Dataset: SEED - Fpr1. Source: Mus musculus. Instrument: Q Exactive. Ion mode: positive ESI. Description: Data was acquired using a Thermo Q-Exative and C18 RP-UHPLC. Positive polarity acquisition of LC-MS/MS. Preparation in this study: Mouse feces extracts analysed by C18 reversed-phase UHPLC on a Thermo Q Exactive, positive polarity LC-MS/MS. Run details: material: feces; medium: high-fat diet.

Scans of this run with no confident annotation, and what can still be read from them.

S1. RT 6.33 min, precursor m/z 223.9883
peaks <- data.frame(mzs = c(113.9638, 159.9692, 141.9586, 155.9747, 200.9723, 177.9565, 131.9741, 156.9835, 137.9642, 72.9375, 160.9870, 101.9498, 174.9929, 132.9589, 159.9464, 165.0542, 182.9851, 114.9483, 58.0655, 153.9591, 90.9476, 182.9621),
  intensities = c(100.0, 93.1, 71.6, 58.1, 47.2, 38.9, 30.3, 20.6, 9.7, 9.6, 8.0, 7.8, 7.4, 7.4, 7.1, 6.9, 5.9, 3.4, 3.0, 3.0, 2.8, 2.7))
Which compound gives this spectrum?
Reads as inorganic or metal-containing ion.

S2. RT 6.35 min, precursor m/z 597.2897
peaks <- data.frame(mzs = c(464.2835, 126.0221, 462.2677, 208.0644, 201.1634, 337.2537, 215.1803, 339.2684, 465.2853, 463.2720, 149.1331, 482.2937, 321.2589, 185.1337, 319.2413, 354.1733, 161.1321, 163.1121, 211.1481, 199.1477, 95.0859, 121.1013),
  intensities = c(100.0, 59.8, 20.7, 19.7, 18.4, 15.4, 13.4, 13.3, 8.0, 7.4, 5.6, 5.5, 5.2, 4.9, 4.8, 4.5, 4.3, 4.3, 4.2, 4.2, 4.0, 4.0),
  label = c(NA, "C2H8NO3S+", NA, "C7H14NO4S+", "C15H21+", "C24H33O+", "C16H23+", "C24H35O+", NA, NA, "C11H17+", NA, NA, NA, NA, "C18H28NO4S+", "C12H17+", "C11H15O+", "C16H19+", "C15H19+", "C7H11+", NA))
What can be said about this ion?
Ion formula C26H49N2O9S2+; adduct and structure open. Likely class: Steroids and steroid derivatives.

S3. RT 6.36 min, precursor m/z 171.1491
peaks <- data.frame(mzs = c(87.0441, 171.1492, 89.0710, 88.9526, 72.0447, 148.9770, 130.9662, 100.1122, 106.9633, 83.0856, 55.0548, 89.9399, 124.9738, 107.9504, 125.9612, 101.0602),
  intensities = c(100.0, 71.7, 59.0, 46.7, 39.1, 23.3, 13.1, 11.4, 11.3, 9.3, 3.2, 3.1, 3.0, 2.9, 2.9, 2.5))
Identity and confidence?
Likely formula C9H18N2O ([M+H]+, ion C9H19N2O+). Some main peaks are unassigned, so the spectrum may be mixed.

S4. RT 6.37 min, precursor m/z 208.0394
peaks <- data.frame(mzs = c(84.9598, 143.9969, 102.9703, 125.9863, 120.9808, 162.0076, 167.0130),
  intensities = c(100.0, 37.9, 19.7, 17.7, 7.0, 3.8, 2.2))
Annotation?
Probably not a sample metabolite as such: calcium adduct ion, CaC7H10N3O2+.

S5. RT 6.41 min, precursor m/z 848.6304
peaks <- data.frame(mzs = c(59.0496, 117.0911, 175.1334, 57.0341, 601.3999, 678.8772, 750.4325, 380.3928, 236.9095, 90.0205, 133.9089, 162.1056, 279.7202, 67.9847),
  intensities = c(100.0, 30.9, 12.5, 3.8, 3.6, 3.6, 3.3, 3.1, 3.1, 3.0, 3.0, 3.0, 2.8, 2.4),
  label = c("C3H7O+", "C6H13O2+", "C9H19O3+", NA, NA, NA, NA, NA, NA, NA, NA, NA, NA, NA))
Best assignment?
Likely CC(O)COC(C)COC(C)COC(C)COC(C)COC(C)COC(C)COC(C)COC(C)COC(C)COC(C)COC(C)COC(C)COC(C)CO (C42H86O15, [M+NH4]+). Likely class: Organooxygen compounds.
Possible structures for C42H86O15 [M+NH4]+ (probability): CC(O)COC(C)COC(C)COC(C)COC(C)COC(C)COC(C)COC(C)COC(C)COC(C)COC(C)COC(C)COC(C)COC(C)CO (78%); none of these (22%)

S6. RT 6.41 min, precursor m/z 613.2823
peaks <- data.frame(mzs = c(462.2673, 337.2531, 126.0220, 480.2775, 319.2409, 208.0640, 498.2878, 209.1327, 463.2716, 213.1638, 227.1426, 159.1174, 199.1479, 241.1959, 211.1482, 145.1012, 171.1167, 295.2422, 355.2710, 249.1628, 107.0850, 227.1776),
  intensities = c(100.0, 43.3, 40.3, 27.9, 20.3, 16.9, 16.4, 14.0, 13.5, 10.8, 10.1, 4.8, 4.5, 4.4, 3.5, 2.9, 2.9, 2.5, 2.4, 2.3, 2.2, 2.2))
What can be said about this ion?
Ion formula C26H49N2O10S2+; adduct and structure open.

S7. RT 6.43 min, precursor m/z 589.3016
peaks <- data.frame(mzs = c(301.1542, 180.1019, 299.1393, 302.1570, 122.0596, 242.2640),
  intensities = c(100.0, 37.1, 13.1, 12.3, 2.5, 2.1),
  label = c("C17H21N2O3+", "C10H14NO2+", "C17H19N2O3+", NA, NA, NA))
Identity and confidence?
Likely formula C33H40N4O6 ([M+H]+, ion C33H41N4O6+). Likely class: Tetrapyrroles and derivatives.
Possible structures for C33H40N4O6 [M+H]+ (probability): C=CC1=C(C)C(Cc2[nH]c(Cc3[nH]c(CC4NC(=O)C(C)=C4C=C)c(C)c3CCC(=O)O)c(CCC(=O)O)c2C)NC1=O (30%); C=CC1=C(C)C(Cc2[nH]c(Cc3[nH]c(CC4NC(=O)C(C=C)=C4C)c(C)c3CCC(=O)O)c(CCC(=O)O)c2C)NC1=O (in silico) (3%); none of these (67%)

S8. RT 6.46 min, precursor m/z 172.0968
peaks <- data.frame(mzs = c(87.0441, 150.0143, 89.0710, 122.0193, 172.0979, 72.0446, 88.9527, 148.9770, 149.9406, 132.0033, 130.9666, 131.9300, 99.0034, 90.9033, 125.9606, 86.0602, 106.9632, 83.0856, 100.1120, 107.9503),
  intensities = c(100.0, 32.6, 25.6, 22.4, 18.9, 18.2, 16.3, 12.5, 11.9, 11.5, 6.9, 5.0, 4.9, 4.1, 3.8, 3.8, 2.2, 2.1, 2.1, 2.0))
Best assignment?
Ion formula probably C8H14NO3+.

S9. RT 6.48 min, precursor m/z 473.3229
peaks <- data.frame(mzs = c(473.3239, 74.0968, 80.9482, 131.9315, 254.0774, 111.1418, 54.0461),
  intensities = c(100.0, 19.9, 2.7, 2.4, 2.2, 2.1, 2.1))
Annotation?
Ion formula probably C27H46NaO5+. This ion alone may not settle the call.

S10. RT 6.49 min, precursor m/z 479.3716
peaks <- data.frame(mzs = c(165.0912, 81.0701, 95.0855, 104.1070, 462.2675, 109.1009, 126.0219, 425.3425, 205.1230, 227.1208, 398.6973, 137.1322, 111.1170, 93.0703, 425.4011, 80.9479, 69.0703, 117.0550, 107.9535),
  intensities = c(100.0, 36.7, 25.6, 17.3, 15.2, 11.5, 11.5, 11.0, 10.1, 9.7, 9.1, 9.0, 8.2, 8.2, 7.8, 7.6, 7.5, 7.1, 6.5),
  label = c("C10H13O2+", "C6H9+", "C7H11+", NA, NA, "C8H13+", NA, "C29H45O2+ (3 H2O lost)", "C13H17O2+", NA, NA, "C10H17+", "C8H15+", "C7H9+", NA, NA, "C5H9+", "C5H9O3+", NA))
Which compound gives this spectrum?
Likely formula C29H50O5 ([M+H]+, ion C29H51O5+). Likely class: Prenol lipids. This scan alone may not settle the call.
Possible structures for C29H50O5 [M+H]+ (probability): Cc1c(C)c2c(c(C)c1O)CCC(C)(CCCC(C)CCCC(C)(O)CCC(O)C(C)(C)O)O2 (24%); Cc1c(C)c2c(c(C)c1O)CCC(C)(CCCC(CO)CCCC(CO)CCCC(C)CO)O2 (9%); CCC(O)C(O)CCC(C)(O)CCCC(C)CCCC1(C)CCc2c(C)c(O)c(C)c(C)c2O1 (5%); none of these (62%)

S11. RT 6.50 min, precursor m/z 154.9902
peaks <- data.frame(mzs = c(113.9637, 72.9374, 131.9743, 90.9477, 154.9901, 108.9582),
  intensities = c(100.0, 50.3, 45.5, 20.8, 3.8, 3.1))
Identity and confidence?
Reads as inorganic or metal-containing ion.

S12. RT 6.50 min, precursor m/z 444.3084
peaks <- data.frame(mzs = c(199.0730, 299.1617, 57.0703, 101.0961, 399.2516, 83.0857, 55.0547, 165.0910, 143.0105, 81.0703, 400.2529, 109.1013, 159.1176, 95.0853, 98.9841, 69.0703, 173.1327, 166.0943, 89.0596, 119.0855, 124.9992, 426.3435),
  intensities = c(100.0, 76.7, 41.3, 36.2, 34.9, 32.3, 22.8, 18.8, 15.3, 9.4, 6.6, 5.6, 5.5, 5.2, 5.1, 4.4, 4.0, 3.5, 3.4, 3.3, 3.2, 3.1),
  label = c("C6H16O5P+", "C12H28O6P+", "C4H9+", "C6H13O+", "C18H40O7P+ (C2H7N lost)", "C6H11+", "C4H7+", "C10H13O2+", "C2H8O5P+", "C6H9+", NA, "C8H13+", "C12H15+", "C7H11+", "H4O4P+", "C5H9+", "C13H17+", NA, NA, NA, NA, NA))
What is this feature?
Likely formula C20H43O7P ([M+NH4]+, ion C20H47NO7P+).

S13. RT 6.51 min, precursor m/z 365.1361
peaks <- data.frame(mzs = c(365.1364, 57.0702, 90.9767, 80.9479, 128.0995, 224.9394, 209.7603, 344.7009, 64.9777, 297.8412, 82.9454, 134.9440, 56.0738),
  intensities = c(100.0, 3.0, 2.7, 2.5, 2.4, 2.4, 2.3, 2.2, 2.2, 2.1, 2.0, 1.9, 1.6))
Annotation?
Ion formula C20H22NaO5+; adduct and structure open. This ion alone may not settle the call.

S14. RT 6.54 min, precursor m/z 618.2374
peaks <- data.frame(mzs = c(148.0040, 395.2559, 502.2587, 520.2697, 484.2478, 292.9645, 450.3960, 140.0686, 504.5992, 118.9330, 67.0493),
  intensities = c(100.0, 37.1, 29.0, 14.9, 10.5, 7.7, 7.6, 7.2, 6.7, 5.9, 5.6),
  label = c("C2H7NNaO3S+", NA, NA, "C26H43NNaO6S+ (H2O4S lost)", NA, NA, NA, "C5H11NNaO2+", NA, NA, NA))
Which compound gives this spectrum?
Tentatively 3-Sulfocholyltaurine, CC(CCC(=O)NCCS(=O)(=O)O)C1CCC2C3C(O)CC4CC(OS(=O)(=O)O)CCC4(C)C3CC(O)C12C or a related isomer (C26H45NO10S2, [M+Na]+). Likely class: Steroids and steroid derivatives.
Possible structures for C26H45NO10S2 [M+Na]+ (probability): 3-Sulfocholyltaurine, CC(CCC(=O)NCCS(=O)(=O)O)C1CCC2C3C(O)CC4CC(OS(=O)(=O)O)CCC4(C)C3CC(O)C12C (13%); CC(CCC(=O)NCCS(=O)(=O)O)C1CCC2C3C(OS(=O)(=O)O)CC4CC(O)CCC4(C)C3CC(O)C12C (9%); CC(CCC(=O)NCCS(=O)(=O)O)C1CCC2C3C(OS(=O)(=O)O)C(O)C4CC(O)CCC4(C)C3CCC12C (7%); none of these (71%)

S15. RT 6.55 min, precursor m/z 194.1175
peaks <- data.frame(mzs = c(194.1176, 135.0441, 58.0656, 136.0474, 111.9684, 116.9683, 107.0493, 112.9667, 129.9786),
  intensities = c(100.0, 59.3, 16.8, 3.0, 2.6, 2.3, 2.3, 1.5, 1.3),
  label = c("precursor", "C8H7O2+ (C3H9N lost)", "C3H8N+", NA, NA, NA, NA, NA, NA))
Identity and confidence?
[M]+ of C11H16NO2; best candidate, uncertain: (4-carboxyphenyl)methyl-trimethylazanium, C[N+](C)(C)Cc1ccc(C(=O)O)cc1.
Possible structures for C11H16NO2 [M]+ (probability): (4-carboxyphenyl)methyl-trimethylazanium, C[N+](C)(C)Cc1ccc(C(=O)O)cc1 (58%); (3-carboxyphenyl)methyl-trimethylazanium, C[N+](C)(C)Cc1cccc(C(=O)O)c1 (6%); none of these (36%)

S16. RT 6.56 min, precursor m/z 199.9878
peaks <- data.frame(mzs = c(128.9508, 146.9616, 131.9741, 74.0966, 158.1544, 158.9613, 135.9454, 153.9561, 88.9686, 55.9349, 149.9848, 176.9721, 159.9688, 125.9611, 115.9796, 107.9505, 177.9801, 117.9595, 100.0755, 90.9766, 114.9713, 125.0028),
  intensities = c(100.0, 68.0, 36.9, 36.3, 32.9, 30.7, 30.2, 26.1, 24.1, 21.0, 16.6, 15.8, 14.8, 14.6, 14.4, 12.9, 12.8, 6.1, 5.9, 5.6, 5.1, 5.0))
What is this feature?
Reads as inorganic or metal-containing ion.

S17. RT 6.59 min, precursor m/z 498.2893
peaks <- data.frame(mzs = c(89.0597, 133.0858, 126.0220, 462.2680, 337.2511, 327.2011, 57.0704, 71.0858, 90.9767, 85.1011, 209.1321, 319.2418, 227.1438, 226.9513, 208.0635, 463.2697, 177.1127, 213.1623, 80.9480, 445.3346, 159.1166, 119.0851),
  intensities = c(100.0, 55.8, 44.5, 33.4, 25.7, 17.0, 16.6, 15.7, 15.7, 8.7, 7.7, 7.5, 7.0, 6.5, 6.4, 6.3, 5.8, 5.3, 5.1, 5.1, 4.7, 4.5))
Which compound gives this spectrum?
Mass differences fit 2 H2O to 462.2680. Fragments with one fitting formula: 133.0858 C6H13O3+, 89.0597 C4H9O2+, 85.1011 C6H13+, 71.0858 C5H11+, 57.0704 C4H9+. Possible markers: 133.0858 (polyethylene glycol unit), 89.0597 (polyethylene glycol unit). No formula scored well. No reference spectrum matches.

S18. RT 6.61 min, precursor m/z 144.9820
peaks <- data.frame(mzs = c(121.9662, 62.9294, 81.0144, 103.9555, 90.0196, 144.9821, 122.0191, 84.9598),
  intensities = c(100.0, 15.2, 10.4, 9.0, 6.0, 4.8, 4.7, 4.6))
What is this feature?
Reads as inorganic or metal-containing ion.

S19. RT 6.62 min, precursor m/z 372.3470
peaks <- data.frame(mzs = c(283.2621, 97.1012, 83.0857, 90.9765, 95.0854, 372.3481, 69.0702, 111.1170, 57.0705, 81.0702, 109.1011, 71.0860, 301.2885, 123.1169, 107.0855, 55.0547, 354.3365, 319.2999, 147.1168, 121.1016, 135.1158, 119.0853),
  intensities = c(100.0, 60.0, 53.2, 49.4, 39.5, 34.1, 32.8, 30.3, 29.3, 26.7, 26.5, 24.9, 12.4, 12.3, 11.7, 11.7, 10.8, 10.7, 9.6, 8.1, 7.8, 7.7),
  label = c(NA, "C7H13+", "C6H11+", NA, "C7H11+", "precursor", "C5H9+", "C8H15+", "C4H9+", "C6H9+", "C8H13+", "C5H11+", "C22H37+ (H9NO3 lost)", "C9H15+", "C8H11+", "C4H7+", "C22H44NO2+ (H2O lost)", "C22H39O+ (2 H2O + NH3 lost)", "C11H15+", "C9H13+", NA, "C9H11+"))
What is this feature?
Likely formula C22H42O3 ([M+NH4]+, ion C22H46NO3+).
Possible structures for C22H42O3 [M+NH4]+ (probability): 6-heptadecyl-4-hydroxyoxan-2-one, CCCCCCCCCCCCCCCCCC1CC(O)CC(=O)O1 (10%); none of these (90%)

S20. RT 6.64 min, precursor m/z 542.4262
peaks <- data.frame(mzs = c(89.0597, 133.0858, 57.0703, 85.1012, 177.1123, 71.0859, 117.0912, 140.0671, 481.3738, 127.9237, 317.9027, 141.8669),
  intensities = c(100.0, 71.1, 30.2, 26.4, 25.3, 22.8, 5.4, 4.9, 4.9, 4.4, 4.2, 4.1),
  label = c("C4H9O2+", "C6H13O3+", "C4H9+", "C6H13+", "C8H17O4+", "C5H11+", "C6H13O2+", NA, "C25H53O8+ (C2H7NO lost)", NA, NA, NA))
What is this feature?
Tentatively CCCCCCCCCCCOCCOCCOCCOCCOCCOCCOCCOCCO or a related isomer (C27H56O9, [M+NH4]+). Likely class: Organooxygen compounds.
Possible structures for C27H56O9 [M+NH4]+ (probability): CCCCCCCCCCCOCCOCCOCCOCCOCCOCCOCCOCCO (60%); none of these (40%)

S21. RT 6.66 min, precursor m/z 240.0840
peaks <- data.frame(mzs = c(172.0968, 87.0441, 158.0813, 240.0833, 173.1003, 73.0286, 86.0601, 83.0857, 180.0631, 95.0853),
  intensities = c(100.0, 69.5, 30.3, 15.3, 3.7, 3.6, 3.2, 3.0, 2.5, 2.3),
  label = c("C8H14NO3+ (CHNaO2 lost)", "C4H7O2+", "C7H12NO3+ (C2H3NaO2 lost)", "precursor", NA, NA, NA, NA, NA, NA))
Identity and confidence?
Ion formula probably C9H15NNaO5+. This ion alone may not settle the call.

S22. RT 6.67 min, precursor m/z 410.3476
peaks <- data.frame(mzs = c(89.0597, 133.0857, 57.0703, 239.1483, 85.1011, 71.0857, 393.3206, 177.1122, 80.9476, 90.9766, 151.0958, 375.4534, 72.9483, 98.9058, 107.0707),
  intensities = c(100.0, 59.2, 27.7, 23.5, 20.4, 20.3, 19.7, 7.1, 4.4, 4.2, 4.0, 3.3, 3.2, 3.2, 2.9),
  label = c(NA, NA, "C4H9+", "C10H23O6+", "C6H13+", "C5H11+", "C21H45O6+ (NH3 lost)", NA, NA, NA, "C6H15O4+", NA, NA, NA, NA))
What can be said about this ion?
Tentatively 2-[2-[2-[2-(2-undecoxyethoxy)ethoxy]ethoxy]ethoxy]ethanol, CCCCCCCCCCCOCCOCCOCCOCCOCCO or a related isomer (C21H44O6, [M+NH4]+). Likely class: Organooxygen compounds.
Possible structures for C21H44O6 [M+NH4]+ (probability): 2-[2-[2-[2-(2-undecoxyethoxy)ethoxy]ethoxy]ethoxy]ethanol, CCCCCCCCCCCOCCOCCOCCOCCOCCO (58%); CC(C)CCCCCCCCOCCOCCOCCOCCOCCO (6%); CCCCCCCC(C)CCOCCOCCOCCOCCOCCO (5%); CCC(C)CCCCCCCOCCOCCOCCOCCOCCO (5%); none of these (26%)
